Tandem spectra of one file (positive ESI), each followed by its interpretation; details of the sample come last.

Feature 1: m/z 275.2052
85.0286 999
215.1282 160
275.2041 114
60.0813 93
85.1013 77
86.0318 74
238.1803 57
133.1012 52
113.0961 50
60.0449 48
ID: Low-mass fragments fit 85.1013 C6H13+, 60.0813 C3H10N+. Tentative formulas, best first: C15H31O2S+ (54% of fragment height). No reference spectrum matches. Elutes at 2.6 min.

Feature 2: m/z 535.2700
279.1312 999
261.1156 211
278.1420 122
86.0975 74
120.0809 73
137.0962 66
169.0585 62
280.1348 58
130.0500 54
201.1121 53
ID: Low-mass fragments fit 130.0500 C5H8NO3+, 120.0809 C8H10N+. No confident formula. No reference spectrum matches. Elutes at 2.3 min.

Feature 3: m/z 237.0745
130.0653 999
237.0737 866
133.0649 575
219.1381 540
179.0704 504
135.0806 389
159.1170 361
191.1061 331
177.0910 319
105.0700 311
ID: Best ion formula, uncertain: C10H14NaO5+. Elutes at 2.2 min.

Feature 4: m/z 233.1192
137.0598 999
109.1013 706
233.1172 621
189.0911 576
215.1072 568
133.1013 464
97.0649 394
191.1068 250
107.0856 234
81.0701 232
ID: Ion C14H17O3+, likely [M+H]+ of C14H16O3; structure open. Elutes at 2.7 min.
Annotated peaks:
  81.0701 C6H9+
  97.0649 C6H9O+
  107.0856 C8H11+
  109.1013 C8H13+
  133.1013 C10H13+
  137.0598 C8H9O2+
  189.0911 C12H13O2+
  191.1068 C12H15O2+
  215.1072 C14H15O2+
  233.1172 C14H17O3+ (precursor)

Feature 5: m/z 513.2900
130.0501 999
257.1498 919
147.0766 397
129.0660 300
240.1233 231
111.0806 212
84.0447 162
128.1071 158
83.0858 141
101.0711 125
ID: Best ion formula, uncertain: C24H41N4O8+. Elutes at 2.3 min.
Annotated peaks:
  83.0858 C6H11+
  84.0447 C4H6NO+
  101.0711 C4H9N2O+
  111.0806 C7H11O+
  128.1071 C7H14NO+
  129.0660 C5H9N2O2+
  130.0501 C5H8NO3+
  147.0766 C5H11N2O3+
  240.1233 C12H18NO4+
  257.1498 C12H21N2O4+

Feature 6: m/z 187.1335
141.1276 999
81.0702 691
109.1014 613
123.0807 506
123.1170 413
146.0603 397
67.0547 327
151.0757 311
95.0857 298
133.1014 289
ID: Precursor loses CH2O2 to 141.1276, 3 H2O to 133.1014, CH2O2 + H2O to 123.1170. Low-mass fragments fit 123.1170 C9H15+, 109.1014 C8H13+, 95.0857 C7H11+, 81.0702 C6H9+, 67.0547 C5H7+. No confident formula. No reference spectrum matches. Elutes at 2.4 min.

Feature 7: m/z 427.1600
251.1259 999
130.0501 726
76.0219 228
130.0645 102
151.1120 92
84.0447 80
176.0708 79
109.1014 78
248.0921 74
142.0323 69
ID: Low-mass fragments fit 130.0645 C9H8N+, 130.0501 C5H8NO3+, 109.1014 C8H13+, 84.0447 C4H6NO+. No confident formula. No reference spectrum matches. Elutes at 2.3 min.

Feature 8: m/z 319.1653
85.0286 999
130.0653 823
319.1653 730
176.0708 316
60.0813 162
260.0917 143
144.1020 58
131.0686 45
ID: [M+H]+ of C17H22N2O4; best candidate, uncertain: C[N+](C)(C)CC(CC(=O)[O-])OC(=O)Cc1c[nH]c2ccccc12. Class: Indoles and derivatives. Elutes at 2.3 min.
Annotated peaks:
  60.0813 C3H10N+
  85.0286 C4H5O2+
  130.0653 C9H8N+
  144.1020 C7H14NO2+
  176.0708 C10H10NO2+
  260.0917 C14H14NO4+
  319.1653 C17H23N2O4+ (precursor)
Possible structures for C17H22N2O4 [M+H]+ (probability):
  C[N+](C)(C)CC(CC(=O)[O-])OC(=O)Cc1c[nH]c2ccccc12 (0.63)
  not listed (0.37)

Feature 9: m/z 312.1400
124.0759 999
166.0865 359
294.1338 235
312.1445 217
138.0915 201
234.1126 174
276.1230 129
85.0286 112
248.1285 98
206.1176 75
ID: Low-mass fragments fit 85.0286 C4H5O2+. No confident formula. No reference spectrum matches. Elutes at 2.7 min.

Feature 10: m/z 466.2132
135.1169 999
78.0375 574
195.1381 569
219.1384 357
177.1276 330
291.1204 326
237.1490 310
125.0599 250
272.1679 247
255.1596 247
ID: Low-mass fragments fit 135.1169 C10H15+. No confident formula. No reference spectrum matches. Elutes at 2.8 min.

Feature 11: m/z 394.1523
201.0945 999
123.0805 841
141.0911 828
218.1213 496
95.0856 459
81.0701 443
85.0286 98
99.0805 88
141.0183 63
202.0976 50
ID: Precursor loses C6H8O6 to 218.1213. Low-mass fragments fit 95.0856 C7H11+, 85.0286 C4H5O2+, 81.0701 C6H9+. No confident formula. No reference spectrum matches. Elutes at 2.3 min.

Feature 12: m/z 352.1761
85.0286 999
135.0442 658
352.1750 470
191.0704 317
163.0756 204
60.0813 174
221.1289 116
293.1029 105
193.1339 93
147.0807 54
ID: Ion C18H26NO6+, likely [M+H]+ of C18H25NO6; structure open. Elutes at 2.8 min.
Annotated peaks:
  60.0813 C3H10N+
  85.0286 C4H5O2+
  135.0442 C8H7O2+
  147.0807 C10H11O+
  163.0756 C10H11O2+
  191.0704 C11H11O3+
  293.1029 C15H17O6+
  352.1750 C18H26NO6+ (precursor)
Possible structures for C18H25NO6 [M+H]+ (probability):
  COc1ccc(C(=O)CCC(=O)OC(CC(=O)[O-])C[N+](C)(C)C)cc1 (in silico) (0.09)
  COc1cccc(C(=O)CCC(=O)OC(CC(=O)[O-])C[N+](C)(C)C)c1 (in silico) (0.04)
  not listed (0.87)

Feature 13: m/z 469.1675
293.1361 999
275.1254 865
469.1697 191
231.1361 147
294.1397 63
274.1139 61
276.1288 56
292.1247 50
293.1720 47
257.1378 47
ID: Best ion formula, uncertain: C20H30NaO11+. Elutes at 2.5 min.
Annotated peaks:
  231.1361 C13H20NaO2+
  275.1254 C14H20NaO4+
  293.1361 C14H22NaO5+
  293.1720 C15H26NaO4+
  469.1697 C20H30NaO11+ (precursor)

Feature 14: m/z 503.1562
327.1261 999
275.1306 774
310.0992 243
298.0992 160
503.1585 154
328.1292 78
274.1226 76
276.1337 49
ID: Tentatively O=C(O)C1OC(Oc2cnc3c(c2)CCc2cc(Cl)ccc2C3=C2CCNCC2)C(O)C(O)C1O or a related isomer (C25H27ClN2O7, [M+H]+). Elutes at 2.3 min.
Annotated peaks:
  274.1226 C19H16NO+
  275.1306 C16H20ClN2+
  298.0992 C18H17ClNO+
  310.0992 C19H17ClNO+
  327.1261 C19H20ClN2O+
  503.1585 C25H28ClN2O7+ (precursor)
Possible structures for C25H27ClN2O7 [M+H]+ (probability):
  O=C(O)C1OC(Oc2cnc3c(c2)CCc2cc(Cl)ccc2C3=C2CCNCC2)C(O)C(O)C1O (0.53)
  not listed (0.47)

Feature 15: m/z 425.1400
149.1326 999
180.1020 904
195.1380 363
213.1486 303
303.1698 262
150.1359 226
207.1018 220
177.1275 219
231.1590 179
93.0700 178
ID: Tentative formulas, best first: C15H25N2O12+ (91% of fragment height). Top candidate: [M+H]+ of C15H24N2O12. If C15H25N2O12+: fragment formulas: 231.1590 C12H23O4+, 213.1486 C12H21O3+, 207.1018 C12H15O3+, 195.1380 C12H19O2+, 180.1020 C10H14NO2+, 177.1275 C12H17O+, 149.1326 C11H17+, 93.0700 C7H9+. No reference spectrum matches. Elutes at 2.7 min.

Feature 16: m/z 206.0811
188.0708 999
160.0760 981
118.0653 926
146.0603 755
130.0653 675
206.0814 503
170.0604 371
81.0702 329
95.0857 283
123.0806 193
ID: [M+H]+ of C11H11NO3, probably Indolelactic acid, O=C(O)C(O)Cc1c[nH]c2ccccc12. Elutes at 2.4 min.
Annotated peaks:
  81.0702 C6H9+
  118.0653 C8H8N+ from *c1c[nH]c2ccccc12
  123.0806 C8H11O+
  130.0653 C9H8N+ indolylmethyl (quinolinium)
  146.0603 C9H8NO+
  160.0760 C10H10NO+
  170.0604 C11H8NO+
  188.0708 C11H10NO2+
  206.0814 C11H12NO3+ (precursor)
Possible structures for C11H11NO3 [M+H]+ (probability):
  Indolelactic acid, O=C(O)C(O)Cc1c[nH]c2ccccc12 (0.80)
  not listed (0.20)

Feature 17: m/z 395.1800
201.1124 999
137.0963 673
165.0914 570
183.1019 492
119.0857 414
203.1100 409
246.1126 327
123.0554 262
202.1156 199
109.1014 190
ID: Low-mass fragments fit 119.0857 C9H11+, 109.1014 C8H13+. No confident formula. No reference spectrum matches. Elutes at 2.5 min.

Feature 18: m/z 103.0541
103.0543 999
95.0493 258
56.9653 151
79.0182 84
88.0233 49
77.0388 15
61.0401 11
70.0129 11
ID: Composition C8H7+; not identified further. May be an in-source fragment. Elutes at 2.6 min.

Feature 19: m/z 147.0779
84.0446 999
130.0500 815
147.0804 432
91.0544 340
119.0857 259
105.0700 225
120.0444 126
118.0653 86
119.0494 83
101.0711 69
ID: Low-mass fragments fit 130.0500 C5H8NO3+, 118.0653 C8H8N+, 105.0700 C8H9+, 101.0711 C4H9N2O+, 91.0544 C7H7+, 84.0446 C4H6NO+. No confident formula. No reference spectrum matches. Elutes at 2.3 min.

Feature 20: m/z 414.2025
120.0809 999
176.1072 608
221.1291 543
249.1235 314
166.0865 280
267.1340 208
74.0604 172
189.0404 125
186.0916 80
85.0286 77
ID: Likely Phe-Thr-Phe, CC(O)C(NC(=O)C(N)Cc1ccccc1)C(=O)NC(Cc1ccccc1)C(=O)O or a close isomer (C22H27N3O5, [M+H]+). Class: Polypeptides. Elutes at 2.6 min.
Annotated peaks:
  74.0604 C3H8NO+
  85.0286 C4H5O2+
  120.0809 C8H10N+
  166.0865 C9H12NO2+
  176.1072 C11H14NO+
  186.0916 C12H12NO+
  221.1291 C12H17N2O2+
  249.1235 C13H17N2O3+
  267.1340 C13H19N2O4+
Possible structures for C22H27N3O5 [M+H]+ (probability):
  Phe-Thr-Phe, CC(O)C(NC(=O)C(N)Cc1ccccc1)C(=O)NC(Cc1ccccc1)C(=O)O (0.74)
  not listed (0.26)

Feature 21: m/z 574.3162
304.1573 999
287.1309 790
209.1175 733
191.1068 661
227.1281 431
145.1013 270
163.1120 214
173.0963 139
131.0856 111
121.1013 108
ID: Low-mass fragments fit 145.1013 C11H13+, 131.0856 C10H11+, 121.1013 C9H13+. Tentative formulas, best first: C27H48N3O8S+ (100% of fragment height). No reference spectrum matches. Elutes at 2.7 min.

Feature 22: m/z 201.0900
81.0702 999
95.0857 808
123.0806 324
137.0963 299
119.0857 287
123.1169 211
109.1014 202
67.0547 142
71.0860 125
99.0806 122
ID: Best ion formula, uncertain: C13H13O2+. This ion alone may not settle the call. Elutes at 2.5 min.

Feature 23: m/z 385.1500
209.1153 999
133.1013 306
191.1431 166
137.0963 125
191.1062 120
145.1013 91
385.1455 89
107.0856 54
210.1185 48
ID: Ion C16H26NaO9+, likely [M+Na]+ of C16H26O9; structure open. Elutes at 2.6 min.
Annotated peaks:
  107.0856 C8H11+
  133.1013 C10H13+
  137.0963 C9H13O+
  145.1013 C11H13+
  191.1062 C12H15O2+
  191.1431 C13H19O+
  209.1153 C10H18NaO3+
  385.1455 C16H26NaO9+ (precursor)

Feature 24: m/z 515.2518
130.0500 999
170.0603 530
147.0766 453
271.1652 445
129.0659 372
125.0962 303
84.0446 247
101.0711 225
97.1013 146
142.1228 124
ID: Best ion formula, uncertain: C26H35N4O7+. Class: Carboxylic acids and derivatives. Elutes at 2.7 min.
Annotated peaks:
  84.0446 C4H6NO+
  97.1013 C7H13+
  101.0711 C4H9N2O+
  125.0962 C8H13O+
  129.0659 C5H9N2O2+
  130.0500 C5H8NO3+
  142.1228 C8H16NO+
  147.0766 C5H11N2O3+
  170.0603 C11H8NO+
  271.1652 C13H23N2O4+

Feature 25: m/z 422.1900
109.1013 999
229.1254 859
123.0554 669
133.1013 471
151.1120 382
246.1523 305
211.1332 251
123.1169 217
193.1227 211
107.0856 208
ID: Low-mass fragments fit 133.1013 C10H13+, 123.1169 C9H15+, 109.1013 C8H13+, 107.0856 C8H11+. No confident formula. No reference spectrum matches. Elutes at 3.0 min.

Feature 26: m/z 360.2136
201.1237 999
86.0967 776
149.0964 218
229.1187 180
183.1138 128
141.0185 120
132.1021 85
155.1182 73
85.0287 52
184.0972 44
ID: Tentatively Asp-Ile-Ile, CCC(C)C(NC(=O)C(NC(=O)C(N)CC(=O)O)C(C)CC)C(=O)O or a related isomer (C16H29N3O6, [M+H]+). Elutes at 2.4 min.
Annotated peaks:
  85.0287 C4H5O2+
  86.0967 C5H12N+
  132.1021 C6H14NO2+
  141.0185 C6H5O4+
  149.0964 C10H13O+
  155.1182 C8H15N2O+
  183.1138 C9H15N2O2+
  184.0972 C9H14NO3+
  201.1237 C9H17N2O3+
  229.1187 C10H17N2O4+

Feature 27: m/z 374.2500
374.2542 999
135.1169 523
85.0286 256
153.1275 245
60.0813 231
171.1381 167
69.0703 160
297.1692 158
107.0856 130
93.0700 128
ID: Low-mass fragments fit 135.1169 C10H15+, 107.0856 C8H11+, 93.0700 C7H9+, 85.0286 C4H5O2+, 69.0703 C5H9+, 60.0813 C3H10N+. No confident formula. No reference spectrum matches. Elutes at 2.9 min.

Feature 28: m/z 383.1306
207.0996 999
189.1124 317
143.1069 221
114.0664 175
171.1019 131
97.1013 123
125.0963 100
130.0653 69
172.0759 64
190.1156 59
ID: Ion C16H24NaO9+, likely [M+Na]+ of C16H24O9; structure open. Elutes at 2.4 min.
Annotated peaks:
  97.1013 C7H13+
  125.0963 C8H13O+
  143.1069 C8H15O2+
  171.1019 C9H15O3+
  189.1124 C9H17O4+
  207.0996 C10H16NaO3+

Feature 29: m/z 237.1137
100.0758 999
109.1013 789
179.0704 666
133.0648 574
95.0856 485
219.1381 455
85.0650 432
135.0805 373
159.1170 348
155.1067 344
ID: Ion C13H17O4+, likely [M+H]+ of C13H16O4; structure open. Elutes at 2.6 min.
Annotated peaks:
  85.0650 C5H9O+
  95.0856 C7H11+
  109.1013 C8H13+
  133.0648 C9H9O+
  135.0805 C9H11O+
  155.1067 C9H15O2+
  159.1170 C12H15+
  179.0704 C10H11O3+

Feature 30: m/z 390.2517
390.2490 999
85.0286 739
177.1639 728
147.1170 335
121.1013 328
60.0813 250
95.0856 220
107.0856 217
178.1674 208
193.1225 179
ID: Best ion formula, uncertain: C19H36NO7+. Elutes at 2.6 min.
Annotated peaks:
  85.0286 C4H5O2+
  95.0856 C7H11+
  107.0856 C8H11+
  121.1013 C9H13+
  147.1170 C11H15+
  177.1639 C13H21+
  193.1225 C12H17O2+
  390.2490 C19H36NO7+ (precursor)

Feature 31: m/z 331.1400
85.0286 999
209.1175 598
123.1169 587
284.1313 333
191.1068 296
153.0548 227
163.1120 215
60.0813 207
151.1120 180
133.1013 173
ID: Tentative formulas, best first: C16H19N4O4+ (83% of fragment height). Top candidate: [M+H]+ of C16H18N4O4. If C16H19N4O4+: assigned ions: 209.1175 C12H17O3+, 191.1068 C12H15O2+, 163.1120 C11H15O+, 153.0548 C8H9O3+, 151.1120 C10H15O+, 133.1013 C10H13+, 123.1169 C9H15+, 85.0286 C4H5O2+, 60.0813 C3H10N+. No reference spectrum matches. Elutes at 2.6 min.

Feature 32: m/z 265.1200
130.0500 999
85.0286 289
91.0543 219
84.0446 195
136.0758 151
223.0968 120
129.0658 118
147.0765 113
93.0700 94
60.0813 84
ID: [M+H]+ of C13H16N2O4; best candidate, uncertain: Phenylacetylglutamine, NC(=O)CCC(NC(=O)Cc1ccccc1)C(=O)O. This scan alone may not settle the call. Elutes at 2.8 min.
Annotated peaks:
  60.0813 C3H10N+
  84.0446 C4H6NO+
  85.0286 C4H5O2+
  91.0543 C7H7+
  93.0700 C7H9+
  129.0658 C5H9N2O2+
  130.0500 C5H8NO3+
  136.0758 C8H10NO+
  147.0765 C5H11N2O3+
  223.0968 C12H15O4+
Possible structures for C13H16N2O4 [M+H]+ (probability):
  Phenylacetylglutamine, NC(=O)CCC(NC(=O)Cc1ccccc1)C(=O)O (0.61)
  not listed (0.39)

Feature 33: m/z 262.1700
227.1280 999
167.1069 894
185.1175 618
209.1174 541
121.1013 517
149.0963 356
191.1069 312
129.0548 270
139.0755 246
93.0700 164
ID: No confident formula. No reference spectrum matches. Elutes at 2.9 min.

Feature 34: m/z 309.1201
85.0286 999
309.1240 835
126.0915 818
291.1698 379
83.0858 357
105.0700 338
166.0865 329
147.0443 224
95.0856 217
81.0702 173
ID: Low-mass fragments fit 105.0700 C8H9+, 95.0856 C7H11+, 85.0286 C4H5O2+, 83.0858 C6H11+, 81.0702 C6H9+. No confident formula. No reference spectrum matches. Elutes at 2.7 min.

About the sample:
Source: Homo sapiens
Acquired on: Q Exactive
Preparation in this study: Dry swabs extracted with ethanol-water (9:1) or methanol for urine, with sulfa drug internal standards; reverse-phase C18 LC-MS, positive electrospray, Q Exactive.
Sample: method: C18 positive ESI, Q Exactive; material: urine; clinical group: healthy; extract: methanol
Project: Amerindians UrbanizationGradient
